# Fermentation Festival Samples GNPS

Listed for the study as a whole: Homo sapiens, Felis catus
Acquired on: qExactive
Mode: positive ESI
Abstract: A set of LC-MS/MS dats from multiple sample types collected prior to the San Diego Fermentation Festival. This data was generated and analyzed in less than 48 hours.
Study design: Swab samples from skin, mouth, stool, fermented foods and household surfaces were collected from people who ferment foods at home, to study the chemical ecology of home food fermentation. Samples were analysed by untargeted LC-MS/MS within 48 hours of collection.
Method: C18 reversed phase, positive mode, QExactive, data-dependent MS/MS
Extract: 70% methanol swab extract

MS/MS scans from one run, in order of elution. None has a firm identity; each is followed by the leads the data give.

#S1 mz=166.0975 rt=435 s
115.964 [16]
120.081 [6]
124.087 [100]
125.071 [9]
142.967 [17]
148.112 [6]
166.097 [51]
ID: Fragments with one fitting formula: 125.071 C6H9N2O+, 124.087 C6H10N3+, 120.081 C8H10N+. Formula: undetermined. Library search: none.

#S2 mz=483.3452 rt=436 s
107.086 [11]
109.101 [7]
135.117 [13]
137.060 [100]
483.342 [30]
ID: Fragments with one fitting formula: 135.117 C10H15+, 109.101 C8H13+, 107.086 C8H11+. Formula: undetermined. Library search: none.

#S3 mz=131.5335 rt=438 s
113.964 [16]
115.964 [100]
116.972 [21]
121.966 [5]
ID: Likely inorganic or metal-containing ion.

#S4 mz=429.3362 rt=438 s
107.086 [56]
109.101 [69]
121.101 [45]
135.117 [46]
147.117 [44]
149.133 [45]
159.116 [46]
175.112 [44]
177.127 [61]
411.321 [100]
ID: Fragments with one fitting formula: 159.116 C12H15+, 149.133 C11H17+, 147.117 C11H15+, 135.117 C10H15+, 109.101 C8H13+, 107.086 C8H11+. Formula: undetermined. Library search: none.

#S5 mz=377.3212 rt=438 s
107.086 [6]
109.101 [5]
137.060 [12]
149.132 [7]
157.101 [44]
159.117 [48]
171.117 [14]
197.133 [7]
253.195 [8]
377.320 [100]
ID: Fragments with one fitting formula: 171.117 C13H15+, 159.117 C12H15+, 157.101 C12H13+, 149.132 C11H17+, 109.101 C8H13+, 107.086 C8H11+. Formula: undetermined. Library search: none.

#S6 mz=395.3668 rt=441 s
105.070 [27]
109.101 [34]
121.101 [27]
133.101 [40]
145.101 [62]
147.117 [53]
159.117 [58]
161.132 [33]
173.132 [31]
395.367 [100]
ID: Fragments with one fitting formula: 173.132 C13H17+, 161.132 C12H17+, 159.117 C12H15+, 147.117 C11H15+, 145.101 C11H13+, 133.101 C10H13+, 109.101 C8H13+, 105.070 C8H9+. Formula: undetermined. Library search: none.

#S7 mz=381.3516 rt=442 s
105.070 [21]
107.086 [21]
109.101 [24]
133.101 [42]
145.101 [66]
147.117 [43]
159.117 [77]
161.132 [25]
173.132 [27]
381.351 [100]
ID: Fragments with one fitting formula: 173.132 C13H17+, 161.132 C12H17+, 159.117 C12H15+, 147.117 C11H15+, 145.101 C11H13+, 133.101 C10H13+, 109.101 C8H13+, 107.086 C8H11+, 105.070 C8H9+. Formula: undetermined. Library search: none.

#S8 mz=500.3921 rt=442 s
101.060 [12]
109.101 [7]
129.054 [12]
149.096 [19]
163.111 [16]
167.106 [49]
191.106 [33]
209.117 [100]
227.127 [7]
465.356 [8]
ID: Fragments with one fitting formula: 149.096 C10H13O+, 129.054 C6H9O3+, 109.101 C8H13+, 101.060 C5H9O2+. Formula: undetermined. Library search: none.
